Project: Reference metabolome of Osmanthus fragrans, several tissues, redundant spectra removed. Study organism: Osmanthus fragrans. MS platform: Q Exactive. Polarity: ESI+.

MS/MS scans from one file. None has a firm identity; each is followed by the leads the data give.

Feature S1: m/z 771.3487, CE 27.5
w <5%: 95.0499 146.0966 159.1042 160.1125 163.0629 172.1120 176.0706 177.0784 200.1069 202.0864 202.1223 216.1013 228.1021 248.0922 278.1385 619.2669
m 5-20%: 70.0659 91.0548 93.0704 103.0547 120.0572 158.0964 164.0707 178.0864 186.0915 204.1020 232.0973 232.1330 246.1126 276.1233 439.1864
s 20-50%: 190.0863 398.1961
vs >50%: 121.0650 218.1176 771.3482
Fragments with one fitting formula: 158.0964 C11H12N+, 121.0650 C8H9O+, 103.0547 C8H7+, 93.0704 C7H9+, 91.0548 C7H7+.

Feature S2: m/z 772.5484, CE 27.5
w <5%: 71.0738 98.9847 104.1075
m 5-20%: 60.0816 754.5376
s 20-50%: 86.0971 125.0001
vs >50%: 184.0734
Likely the lipid PC 34:3;O (C42H78NO9P, [M+H]+).
Annotated peaks: 754.5376 C42H77NO8P+; 184.0734 C5H15NO4P+; 125.0001 C2H6O4P+; 86.0971 C5H12N+; 60.0816 C3H10N+

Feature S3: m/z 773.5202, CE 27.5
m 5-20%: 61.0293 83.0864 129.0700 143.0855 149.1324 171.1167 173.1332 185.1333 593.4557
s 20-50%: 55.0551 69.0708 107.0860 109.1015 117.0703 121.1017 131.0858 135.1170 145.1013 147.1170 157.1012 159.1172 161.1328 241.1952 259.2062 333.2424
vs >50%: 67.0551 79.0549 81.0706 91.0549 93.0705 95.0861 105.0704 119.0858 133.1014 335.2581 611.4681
Losses from the precursor: C6H10O5 to 611.4681. Fragments with one fitting formula: 173.1332 C13H17+, 171.1167 C13H15+, 161.1328 C12H17+, 159.1172 C12H15+, 157.1012 C12H13+, 149.1324 C11H17+, 147.1170 C11H15+, 145.1013 C11H13+, 143.0855 C11H11+, 135.1170 C10H15+, 133.1014 C10H13+, 131.0858 C10H11+, 129.0700 C10H9+, 121.1017 C9H13+, 119.0858 C9H11+, 117.0703 C9H9+, 109.1015 C8H13+, 107.0860 C8H11+, 105.0704 C8H9+, 95.0861 C7H11+, 93.0705 C7H9+, 91.0549 C7H7+, 81.0706 C6H9+, 79.0549 C6H7+.
